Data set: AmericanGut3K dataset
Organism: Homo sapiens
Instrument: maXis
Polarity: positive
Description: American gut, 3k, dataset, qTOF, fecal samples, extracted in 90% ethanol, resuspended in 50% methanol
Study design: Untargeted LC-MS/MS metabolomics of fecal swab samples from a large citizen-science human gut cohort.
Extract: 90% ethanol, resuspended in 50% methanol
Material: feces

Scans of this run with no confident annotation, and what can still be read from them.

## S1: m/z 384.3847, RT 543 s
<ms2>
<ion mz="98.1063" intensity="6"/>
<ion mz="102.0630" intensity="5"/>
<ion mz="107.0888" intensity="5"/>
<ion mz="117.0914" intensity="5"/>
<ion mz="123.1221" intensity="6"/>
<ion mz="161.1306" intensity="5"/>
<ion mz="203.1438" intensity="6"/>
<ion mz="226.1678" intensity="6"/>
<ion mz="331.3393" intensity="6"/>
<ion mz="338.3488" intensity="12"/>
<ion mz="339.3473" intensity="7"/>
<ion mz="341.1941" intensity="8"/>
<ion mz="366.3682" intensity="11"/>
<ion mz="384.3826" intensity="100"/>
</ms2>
Tentative composition C24H50NO2+. This scan alone may not settle the call.

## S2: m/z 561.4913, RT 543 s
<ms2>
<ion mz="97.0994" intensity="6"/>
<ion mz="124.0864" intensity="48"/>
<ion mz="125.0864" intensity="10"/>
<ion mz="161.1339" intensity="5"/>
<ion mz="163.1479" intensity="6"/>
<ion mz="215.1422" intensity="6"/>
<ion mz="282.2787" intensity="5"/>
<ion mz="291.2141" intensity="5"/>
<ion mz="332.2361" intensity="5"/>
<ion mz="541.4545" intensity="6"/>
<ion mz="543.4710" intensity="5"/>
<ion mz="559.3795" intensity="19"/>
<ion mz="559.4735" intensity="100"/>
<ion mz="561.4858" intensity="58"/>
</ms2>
Tentative composition C36H65O4+. This scan alone may not settle the call.

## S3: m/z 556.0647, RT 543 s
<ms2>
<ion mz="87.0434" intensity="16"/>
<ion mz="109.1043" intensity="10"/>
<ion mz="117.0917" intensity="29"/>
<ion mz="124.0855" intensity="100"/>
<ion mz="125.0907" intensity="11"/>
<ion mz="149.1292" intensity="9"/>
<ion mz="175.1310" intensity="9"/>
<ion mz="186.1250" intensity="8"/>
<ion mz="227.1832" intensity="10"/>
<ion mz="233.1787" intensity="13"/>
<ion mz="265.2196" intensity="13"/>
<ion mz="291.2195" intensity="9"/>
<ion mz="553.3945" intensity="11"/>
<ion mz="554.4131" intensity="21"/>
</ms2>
Fragments with one fitting formula: 117.0917 C6H13O2+, 87.0434 C4H7O2+.

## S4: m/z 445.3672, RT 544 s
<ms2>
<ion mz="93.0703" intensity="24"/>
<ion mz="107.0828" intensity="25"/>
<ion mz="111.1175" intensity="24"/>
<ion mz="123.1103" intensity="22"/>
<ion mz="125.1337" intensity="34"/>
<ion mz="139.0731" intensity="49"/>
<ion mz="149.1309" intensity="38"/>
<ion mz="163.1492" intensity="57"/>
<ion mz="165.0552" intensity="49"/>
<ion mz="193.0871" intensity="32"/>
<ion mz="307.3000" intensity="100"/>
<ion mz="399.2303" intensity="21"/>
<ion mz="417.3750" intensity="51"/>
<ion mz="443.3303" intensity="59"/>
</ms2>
Fragments with one fitting formula: 111.1175 C8H15+, 93.0703 C7H9+.

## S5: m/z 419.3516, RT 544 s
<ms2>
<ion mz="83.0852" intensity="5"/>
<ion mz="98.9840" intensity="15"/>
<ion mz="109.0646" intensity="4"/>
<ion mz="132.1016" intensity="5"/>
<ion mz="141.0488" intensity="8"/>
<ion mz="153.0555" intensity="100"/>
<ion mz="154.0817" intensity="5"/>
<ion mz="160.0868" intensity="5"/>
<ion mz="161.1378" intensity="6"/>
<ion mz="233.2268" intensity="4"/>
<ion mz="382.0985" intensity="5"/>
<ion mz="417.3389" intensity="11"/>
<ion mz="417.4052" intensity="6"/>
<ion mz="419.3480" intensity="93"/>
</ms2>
Tentative composition C27H47O3+. This scan alone may not settle the call.

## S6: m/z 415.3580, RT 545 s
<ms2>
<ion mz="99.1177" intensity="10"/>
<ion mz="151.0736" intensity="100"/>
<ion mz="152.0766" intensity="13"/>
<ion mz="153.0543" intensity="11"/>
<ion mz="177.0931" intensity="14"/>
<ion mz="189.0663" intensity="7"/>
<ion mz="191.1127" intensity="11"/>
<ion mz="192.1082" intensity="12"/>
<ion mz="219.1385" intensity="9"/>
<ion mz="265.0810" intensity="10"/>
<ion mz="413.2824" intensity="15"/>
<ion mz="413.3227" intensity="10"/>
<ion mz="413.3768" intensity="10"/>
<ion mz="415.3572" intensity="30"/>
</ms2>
Tentative composition C28H47O2+. Much of the strong signal is not assigned to this ion.

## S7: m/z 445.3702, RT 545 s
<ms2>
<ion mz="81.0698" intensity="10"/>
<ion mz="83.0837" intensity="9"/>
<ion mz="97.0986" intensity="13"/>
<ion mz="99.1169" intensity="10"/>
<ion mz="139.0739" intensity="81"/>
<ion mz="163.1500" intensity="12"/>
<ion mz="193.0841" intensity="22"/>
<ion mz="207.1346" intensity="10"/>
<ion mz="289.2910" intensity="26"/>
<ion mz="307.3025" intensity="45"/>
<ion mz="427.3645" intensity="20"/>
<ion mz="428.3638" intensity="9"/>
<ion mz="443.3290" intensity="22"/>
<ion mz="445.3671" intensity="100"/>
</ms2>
Tentative composition C29H49O3+. This scan alone may not settle the call.

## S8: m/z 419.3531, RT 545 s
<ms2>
<ion mz="95.0472" intensity="7"/>
<ion mz="98.9828" intensity="45"/>
<ion mz="123.1146" intensity="7"/>
<ion mz="125.0583" intensity="17"/>
<ion mz="141.0502" intensity="8"/>
<ion mz="149.0187" intensity="6"/>
<ion mz="150.0906" intensity="6"/>
<ion mz="151.0386" intensity="7" ann="C8H7O3+"/>
<ion mz="153.0546" intensity="100" ann="C8H9O3+"/>
<ion mz="154.0586" intensity="10"/>
<ion mz="166.0979" intensity="7"/>
<ion mz="389.3254" intensity="11"/>
<ion mz="417.3391" intensity="15"/>
<ion mz="419.3524" intensity="89" ann="C27H47O3+ (precursor)"/>
</ms2>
Tentative composition C27H47O3+. Estimated probability 0.58.

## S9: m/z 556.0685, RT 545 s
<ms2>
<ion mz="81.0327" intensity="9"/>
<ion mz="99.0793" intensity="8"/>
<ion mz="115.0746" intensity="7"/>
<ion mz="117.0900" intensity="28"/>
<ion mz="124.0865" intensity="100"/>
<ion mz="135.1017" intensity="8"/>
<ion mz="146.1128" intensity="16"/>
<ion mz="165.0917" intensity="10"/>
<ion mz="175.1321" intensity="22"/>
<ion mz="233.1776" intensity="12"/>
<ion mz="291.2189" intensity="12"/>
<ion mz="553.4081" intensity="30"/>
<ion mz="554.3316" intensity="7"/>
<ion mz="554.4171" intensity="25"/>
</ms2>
Fragments with one fitting formula: 165.0917 C10H13O2+, 135.1017 C6H15O3+.

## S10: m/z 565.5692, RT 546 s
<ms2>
<ion mz="117.0911" intensity="13" ann="C6H13O2+"/>
<ion mz="132.1020" intensity="29" ann="C6H14NO2+"/>
<ion mz="255.2715" intensity="11"/>
<ion mz="281.2928" intensity="15" ann="C18H37N2+"/>
<ion mz="282.2792" intensity="100" ann="C18H36NO+"/>
<ion mz="283.2807" intensity="21"/>
<ion mz="299.3115" intensity="26"/>
<ion mz="310.3109" intensity="67" ann="C20H40NO+"/>
<ion mz="311.3100" intensity="26"/>
<ion mz="327.3386" intensity="14"/>
<ion mz="562.5709" intensity="12"/>
<ion mz="563.3750" intensity="15"/>
<ion mz="563.4924" intensity="23"/>
<ion mz="565.5629" intensity="93" ann="C36H73N2O2+ (precursor)"/>
</ms2>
[M+H]+ of C36H72N2O2; a weak lead is N-[2-(hexadecanoylamino)ethyl]octadecanamide, CCCCCCCCCCCCCCCCCC(=O)NCCNC(=O)CCCCCCCCCCCCCCC or something close to it. This scan alone may not settle the call. Estimated probability 0.69.
Possible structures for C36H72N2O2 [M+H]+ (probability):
  N-[2-(hexadecanoylamino)ethyl]octadecanamide, CCCCCCCCCCCCCCCCCC(=O)NCCNC(=O)CCCCCCCCCCCCCCC (0.69)
  other (0.31)

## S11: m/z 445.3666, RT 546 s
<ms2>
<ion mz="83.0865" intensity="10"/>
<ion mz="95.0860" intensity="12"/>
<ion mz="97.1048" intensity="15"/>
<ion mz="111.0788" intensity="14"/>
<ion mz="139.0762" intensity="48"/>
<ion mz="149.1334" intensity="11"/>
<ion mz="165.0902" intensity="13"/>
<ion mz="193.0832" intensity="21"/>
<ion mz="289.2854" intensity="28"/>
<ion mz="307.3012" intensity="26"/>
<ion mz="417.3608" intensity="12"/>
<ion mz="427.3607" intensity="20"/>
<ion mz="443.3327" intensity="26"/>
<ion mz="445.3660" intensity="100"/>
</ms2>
Tentative composition C29H49O3+. This scan alone may not settle the call.

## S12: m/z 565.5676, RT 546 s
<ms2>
<ion mz="85.1017" intensity="8" ann="C6H13+"/>
<ion mz="117.0903" intensity="16" ann="C6H13O2+"/>
<ion mz="132.1040" intensity="9"/>
<ion mz="281.2930" intensity="24" ann="C18H37N2+"/>
<ion mz="282.2795" intensity="74" ann="C18H36NO+"/>
<ion mz="283.2848" intensity="15"/>
<ion mz="299.3032" intensity="16" ann="C18H39N2O+"/>
<ion mz="309.3267" intensity="14" ann="C20H41N2+"/>
<ion mz="310.3110" intensity="100" ann="C20H40NO+"/>
<ion mz="311.3110" intensity="24"/>
<ion mz="327.3334" intensity="12"/>
<ion mz="435.3714" intensity="9"/>
<ion mz="562.4914" intensity="17"/>
<ion mz="565.5669" intensity="96" ann="C36H73N2O2+ (precursor)"/>
</ms2>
Tentative composition C36H73N2O2+. Estimated probability 0.60.
Possible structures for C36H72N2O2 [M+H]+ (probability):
  N-[2-(hexadecanoylamino)ethyl]octadecanamide, CCCCCCCCCCCCCCCCCC(=O)NCCNC(=O)CCCCCCCCCCCCCCC (0.20)
  N-[4-(hexadecanoylamino)butyl]hexadecanamide, CCCCCCCCCCCCCCCC(=O)NCCCCNC(=O)CCCCCCCCCCCCCCC (0.16)
  other (0.64)

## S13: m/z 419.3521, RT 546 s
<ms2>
<ion mz="89.0555" intensity="8"/>
<ion mz="98.9855" intensity="32"/>
<ion mz="101.0384" intensity="8" ann="C8H5+"/>
<ion mz="125.0584" intensity="13" ann="C7H9O2+"/>
<ion mz="151.0733" intensity="15"/>
<ion mz="152.0757" intensity="9"/>
<ion mz="153.0535" intensity="100" ann="C8H9O3+"/>
<ion mz="163.1512" intensity="8"/>
<ion mz="189.1239" intensity="7"/>
<ion mz="287.2711" intensity="7" ann="C21H35+ (loss of C6H12O3)"/>
<ion mz="332.2502" intensity="8"/>
<ion mz="403.3169" intensity="9"/>
<ion mz="405.3248" intensity="9"/>
<ion mz="417.3382" intensity="16"/>
</ms2>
Tentative composition C27H47O3+. Estimated probability 0.81.

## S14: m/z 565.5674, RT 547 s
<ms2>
<ion mz="81.0306" intensity="5"/>
<ion mz="117.0899" intensity="7" ann="C6H13O2+"/>
<ion mz="132.1002" intensity="10"/>
<ion mz="281.2937" intensity="12" ann="C18H37N2+"/>
<ion mz="282.2796" intensity="58" ann="C18H36NO+"/>
<ion mz="283.2798" intensity="10"/>
<ion mz="299.3031" intensity="16" ann="C18H39N2O+"/>
<ion mz="309.3294" intensity="7"/>
<ion mz="310.3104" intensity="49" ann="C20H40NO+"/>
<ion mz="311.3211" intensity="6"/>
<ion mz="327.3352" intensity="7" ann="C20H43N2O+"/>
<ion mz="562.4879" intensity="8"/>
<ion mz="563.4940" intensity="5"/>
<ion mz="565.5680" intensity="100" ann="C36H73N2O2+ (precursor)"/>
</ms2>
Likely N-[2-(hexadecanoylamino)ethyl]octadecanamide, CCCCCCCCCCCCCCCCCC(=O)NCCNC(=O)CCCCCCCCCCCCCCC or a close isomer (C36H72N2O2, [M+H]+). Likely class: Fatty Acyls. This scan alone may not settle the call. Estimated probability 0.74.
Possible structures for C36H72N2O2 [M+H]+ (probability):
  N-[2-(hexadecanoylamino)ethyl]octadecanamide, CCCCCCCCCCCCCCCCCC(=O)NCCNC(=O)CCCCCCCCCCCCCCC (0.74)
  other (0.26)

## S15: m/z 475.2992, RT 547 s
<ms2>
<ion mz="80.9736" intensity="1"/>
<ion mz="98.9836" intensity="100" ann="H4O4P+"/>
<ion mz="116.9939" intensity="10"/>
<ion mz="251.0459" intensity="3"/>
<ion mz="267.1712" intensity="15" ann="C12H28O4P+"/>
<ion mz="268.1762" intensity="1"/>
<ion mz="308.1088" intensity="1"/>
<ion mz="363.1689" intensity="3"/>
<ion mz="364.1771" intensity="1"/>
<ion mz="419.2385" intensity="2"/>
<ion mz="435.3590" intensity="17"/>
<ion mz="436.3632" intensity="3"/>
<ion mz="473.3089" intensity="2"/>
</ms2>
Tentative composition C28H44O4P+. This scan alone may not settle the call. Estimated probability 0.80.
Possible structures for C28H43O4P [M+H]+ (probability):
  CC(C)(C)CC(C)(C)c1ccc(OP(=O)(O)Oc2ccc(C(C)(C)CC(C)(C)C)cc2)cc1 (0.11)
  bis(2,4-ditert-butylphenyl) hydrogen phosphate, CC(C)(C)c1ccc(OP(=O)(O)Oc2ccc(C(C)(C)C)cc2C(C)(C)C)c(C(C)(C)C)c1 (0.04)
  other (0.85)

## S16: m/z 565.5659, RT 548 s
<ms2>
<ion mz="81.0292" intensity="4"/>
<ion mz="117.0878" intensity="5"/>
<ion mz="132.1019" intensity="8" ann="C6H14NO2+"/>
<ion mz="175.1343" intensity="4"/>
<ion mz="281.2974" intensity="9"/>
<ion mz="282.2795" intensity="51" ann="C18H36NO+"/>
<ion mz="283.2830" intensity="14"/>
<ion mz="299.3045" intensity="12" ann="C18H39N2O+"/>
<ion mz="309.3251" intensity="11" ann="C20H41N2+"/>
<ion mz="310.3107" intensity="48" ann="C20H40NO+"/>
<ion mz="311.3142" intensity="13"/>
<ion mz="327.3366" intensity="9" ann="C20H43N2O+"/>
<ion mz="562.4916" intensity="7"/>
<ion mz="565.5665" intensity="100" ann="C36H73N2O2+ (precursor)"/>
</ms2>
Likely N-[2-(hexadecanoylamino)ethyl]octadecanamide, CCCCCCCCCCCCCCCCCC(=O)NCCNC(=O)CCCCCCCCCCCCCCC or a close isomer (C36H72N2O2, [M+H]+). Estimated probability 0.71.
Possible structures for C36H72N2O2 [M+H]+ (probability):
  N-[2-(hexadecanoylamino)ethyl]octadecanamide, CCCCCCCCCCCCCCCCCC(=O)NCCNC(=O)CCCCCCCCCCCCCCC (0.71)
  other (0.29)

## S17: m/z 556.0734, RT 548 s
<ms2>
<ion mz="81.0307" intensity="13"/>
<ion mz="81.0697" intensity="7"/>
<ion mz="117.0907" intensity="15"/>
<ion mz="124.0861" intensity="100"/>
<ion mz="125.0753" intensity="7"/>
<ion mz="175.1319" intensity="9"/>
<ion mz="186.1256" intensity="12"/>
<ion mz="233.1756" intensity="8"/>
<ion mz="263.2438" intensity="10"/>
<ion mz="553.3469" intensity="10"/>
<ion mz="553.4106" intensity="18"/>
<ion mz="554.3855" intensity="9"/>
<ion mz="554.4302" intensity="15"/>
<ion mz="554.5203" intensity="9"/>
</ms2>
Fragments with one fitting formula: 124.0861 C6H10N3+, 81.0697 C6H9+.

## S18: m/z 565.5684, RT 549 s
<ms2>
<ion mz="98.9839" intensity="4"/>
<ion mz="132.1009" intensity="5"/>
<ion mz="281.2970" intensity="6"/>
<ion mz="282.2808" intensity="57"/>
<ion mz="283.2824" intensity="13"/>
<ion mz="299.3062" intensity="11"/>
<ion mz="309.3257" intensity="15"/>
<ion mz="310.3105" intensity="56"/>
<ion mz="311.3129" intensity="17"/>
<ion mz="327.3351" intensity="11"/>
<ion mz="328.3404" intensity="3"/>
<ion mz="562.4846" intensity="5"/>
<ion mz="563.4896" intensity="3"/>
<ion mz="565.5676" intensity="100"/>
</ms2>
Ion formula C36H73N2O2+; adduct and structure open. This scan alone may not settle the call.

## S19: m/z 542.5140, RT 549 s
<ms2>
<ion mz="87.0445" intensity="20" ann="C4H7O2+"/>
<ion mz="95.0853" intensity="13" ann="C7H11+"/>
<ion mz="117.0907" intensity="17" ann="C6H13O2+"/>
<ion mz="227.2669" intensity="8"/>
<ion mz="252.2712" intensity="9"/>
<ion mz="258.2481" intensity="8"/>
<ion mz="270.2850" intensity="23"/>
<ion mz="347.1739" intensity="10"/>
<ion mz="371.2544" intensity="8"/>
<ion mz="524.5003" intensity="63" ann="C33H66NO3+ (loss of H2O)"/>
<ion mz="525.5113" intensity="26"/>
<ion mz="526.5150" intensity="11"/>
<ion mz="539.4160" intensity="12"/>
<ion mz="542.5145" intensity="100" ann="C33H68NO4+ (precursor)"/>
</ms2>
Ion C33H68NO4+, likely [M+H]+ of C33H67NO4; structure open. Estimated probability 0.80.

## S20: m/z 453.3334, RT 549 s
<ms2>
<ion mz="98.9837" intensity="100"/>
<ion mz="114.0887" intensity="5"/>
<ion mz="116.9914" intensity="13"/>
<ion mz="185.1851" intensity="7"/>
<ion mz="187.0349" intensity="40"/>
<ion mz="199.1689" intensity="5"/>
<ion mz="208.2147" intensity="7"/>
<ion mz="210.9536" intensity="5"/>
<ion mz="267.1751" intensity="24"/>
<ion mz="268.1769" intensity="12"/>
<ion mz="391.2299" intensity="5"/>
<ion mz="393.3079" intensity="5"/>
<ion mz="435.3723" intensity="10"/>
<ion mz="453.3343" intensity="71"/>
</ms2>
Tentative composition C30H45O3+. This scan alone may not settle the call. Much of the strong signal is not assigned to this ion.

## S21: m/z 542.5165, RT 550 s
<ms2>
<ion mz="87.0417" intensity="6"/>
<ion mz="240.2746" intensity="4"/>
<ion mz="252.2668" intensity="8" ann="C17H34N+"/>
<ion mz="270.2773" intensity="16" ann="C17H36NO+"/>
<ion mz="297.2561" intensity="4" ann="C22H33+"/>
<ion mz="313.2946" intensity="4"/>
<ion mz="506.4965" intensity="7"/>
<ion mz="507.5115" intensity="3"/>
<ion mz="524.5042" intensity="37" ann="C33H66NO3+ (loss of H2O)"/>
<ion mz="525.5051" intensity="17"/>
<ion mz="526.5028" intensity="6"/>
<ion mz="540.4600" intensity="6"/>
<ion mz="540.5427" intensity="3"/>
<ion mz="542.5132" intensity="100" ann="C33H68NO4+ (precursor)"/>
</ms2>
Ion C33H68NO4+, likely [M+H]+ of C33H67NO4; structure open. This scan alone may not settle the call. Estimated probability 0.91.

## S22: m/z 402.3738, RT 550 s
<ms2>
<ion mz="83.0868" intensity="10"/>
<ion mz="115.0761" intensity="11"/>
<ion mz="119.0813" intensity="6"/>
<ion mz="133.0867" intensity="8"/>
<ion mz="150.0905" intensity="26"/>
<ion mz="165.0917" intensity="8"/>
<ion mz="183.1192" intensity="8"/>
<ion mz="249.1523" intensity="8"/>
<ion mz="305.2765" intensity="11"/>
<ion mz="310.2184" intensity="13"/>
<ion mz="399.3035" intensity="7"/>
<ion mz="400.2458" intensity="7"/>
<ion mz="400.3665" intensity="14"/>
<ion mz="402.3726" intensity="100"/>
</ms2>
Tentative composition C27H48NO+. This scan alone may not settle the call.

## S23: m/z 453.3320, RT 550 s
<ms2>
<ion mz="97.1000" intensity="4" ann="C7H13+"/>
<ion mz="98.9834" intensity="100" ann="H4O4P+"/>
<ion mz="113.1308" intensity="5"/>
<ion mz="177.1071" intensity="4"/>
<ion mz="181.0878" intensity="5"/>
<ion mz="187.0354" intensity="70" ann="C4H12O6P+"/>
<ion mz="188.0414" intensity="13"/>
<ion mz="267.1694" intensity="14"/>
<ion mz="268.1882" intensity="5"/>
<ion mz="274.0993" intensity="4"/>
<ion mz="281.1443" intensity="5"/>
<ion mz="313.2718" intensity="4" ann="C19H37O3+ (loss of C4H13O3P)"/>
<ion mz="450.4255" intensity="5"/>
<ion mz="453.3332" intensity="49" ann="C23H50O6P+ (precursor)"/>
</ms2>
Tentative composition C23H50O6P+. This scan alone may not settle the call. Estimated probability 0.78.
Possible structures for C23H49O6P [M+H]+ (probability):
  2,3-dihydroxypropyl icosyl hydrogen phosphate, CCCCCCCCCCCCCCCCCCCCOP(=O)(O)OCC(O)CO (0.08)
  CC(C)(CCCCCO)CCCCOCCCCC(C)(C)CCCCOP(=O)(O)O (0.03)
  other (0.89)

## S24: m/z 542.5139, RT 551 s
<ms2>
<ion mz="81.0680" intensity="9"/>
<ion mz="252.2670" intensity="20" ann="C17H34N+"/>
<ion mz="266.2856" intensity="8"/>
<ion mz="270.2781" intensity="33" ann="C17H36NO+"/>
<ion mz="271.2795" intensity="8"/>
<ion mz="284.2880" intensity="12"/>
<ion mz="288.2924" intensity="7"/>
<ion mz="506.5031" intensity="10"/>
<ion mz="507.4982" intensity="8"/>
<ion mz="524.5030" intensity="66" ann="C33H66NO3+ (loss of H2O)"/>
<ion mz="525.5078" intensity="11"/>
<ion mz="539.4310" intensity="8"/>
<ion mz="540.4369" intensity="7"/>
<ion mz="542.5123" intensity="100" ann="C33H68NO4+ (precursor)"/>
</ms2>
Ion C33H68NO4+, likely [M+H]+ of C33H67NO4; structure open. Likely class: Sphingolipids. Estimated probability 0.83.

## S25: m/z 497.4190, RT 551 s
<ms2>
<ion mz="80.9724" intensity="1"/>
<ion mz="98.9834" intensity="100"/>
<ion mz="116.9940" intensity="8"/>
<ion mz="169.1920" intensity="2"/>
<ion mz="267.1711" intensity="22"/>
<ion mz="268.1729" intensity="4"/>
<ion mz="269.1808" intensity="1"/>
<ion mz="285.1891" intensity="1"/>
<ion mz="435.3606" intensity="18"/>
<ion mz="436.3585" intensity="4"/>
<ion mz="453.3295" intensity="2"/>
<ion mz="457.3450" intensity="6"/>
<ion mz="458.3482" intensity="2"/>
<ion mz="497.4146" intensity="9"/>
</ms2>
Tentative composition C30H57O5+. This ion alone may not settle the call. Much of the strong signal is not assigned to this ion.

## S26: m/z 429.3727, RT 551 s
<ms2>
<ion mz="85.0980" intensity="3"/>
<ion mz="149.0939" intensity="4"/>
<ion mz="163.1108" intensity="6" ann="C11H15O+"/>
<ion mz="165.0908" intensity="40" ann="C10H13O2+"/>
<ion mz="166.0942" intensity="4"/>
<ion mz="167.0694" intensity="6"/>
<ion mz="177.0898" intensity="7" ann="C11H13O2+"/>
<ion mz="191.1069" intensity="4" ann="C12H15O2+"/>
<ion mz="205.1221" intensity="5" ann="C13H17O2+"/>
<ion mz="219.1392" intensity="2"/>
<ion mz="303.2340" intensity="2"/>
<ion mz="427.3017" intensity="4"/>
<ion mz="427.3593" intensity="4"/>
<ion mz="429.3713" intensity="100" ann="C29H49O2+ (precursor)"/>
</ms2>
Ion formula C29H49O2+; adduct and structure open. This scan alone may not settle the call. Estimated probability 0.97.

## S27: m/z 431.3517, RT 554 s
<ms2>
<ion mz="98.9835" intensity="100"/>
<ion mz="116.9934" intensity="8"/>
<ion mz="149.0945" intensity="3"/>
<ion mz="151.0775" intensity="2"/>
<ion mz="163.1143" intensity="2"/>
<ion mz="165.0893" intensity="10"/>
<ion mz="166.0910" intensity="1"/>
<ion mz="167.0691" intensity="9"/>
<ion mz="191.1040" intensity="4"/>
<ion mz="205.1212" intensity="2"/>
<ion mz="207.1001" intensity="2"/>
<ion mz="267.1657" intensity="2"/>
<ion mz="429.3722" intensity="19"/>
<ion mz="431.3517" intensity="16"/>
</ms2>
Ion formula C28H47O3+; adduct and structure open. This scan alone may not settle the call. Much of the strong signal is not assigned to this ion.

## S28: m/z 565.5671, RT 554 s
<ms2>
<ion mz="132.1007" intensity="3"/>
<ion mz="281.2940" intensity="14" ann="C18H37N2+"/>
<ion mz="282.2796" intensity="83" ann="C18H36NO+"/>
<ion mz="283.2842" intensity="20"/>
<ion mz="299.3033" intensity="18" ann="C18H39N2O+"/>
<ion mz="309.3270" intensity="13" ann="C20H41N2+"/>
<ion mz="310.3128" intensity="87"/>
<ion mz="311.3134" intensity="18"/>
<ion mz="312.3118" intensity="4"/>
<ion mz="327.3381" intensity="12" ann="C20H43N2O+"/>
<ion mz="328.3393" intensity="3"/>
<ion mz="562.4964" intensity="5"/>
<ion mz="563.3843" intensity="3"/>
<ion mz="565.5664" intensity="100" ann="C36H73N2O2+ (precursor)"/>
</ms2>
Ion formula C36H73N2O2+; adduct and structure open. Likely class: Fatty Acyls. This scan alone may not settle the call. Estimated probability 0.97.

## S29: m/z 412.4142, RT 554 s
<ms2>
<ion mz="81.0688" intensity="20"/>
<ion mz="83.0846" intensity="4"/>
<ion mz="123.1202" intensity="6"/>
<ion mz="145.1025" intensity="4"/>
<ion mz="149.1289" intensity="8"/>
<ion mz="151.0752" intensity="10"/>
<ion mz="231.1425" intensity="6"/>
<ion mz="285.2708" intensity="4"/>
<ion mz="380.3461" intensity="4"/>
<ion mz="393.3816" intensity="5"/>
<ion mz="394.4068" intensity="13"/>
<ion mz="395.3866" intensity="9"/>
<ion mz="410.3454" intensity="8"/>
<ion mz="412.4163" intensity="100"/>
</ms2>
Ion formula C26H54NO2+; adduct and structure open.
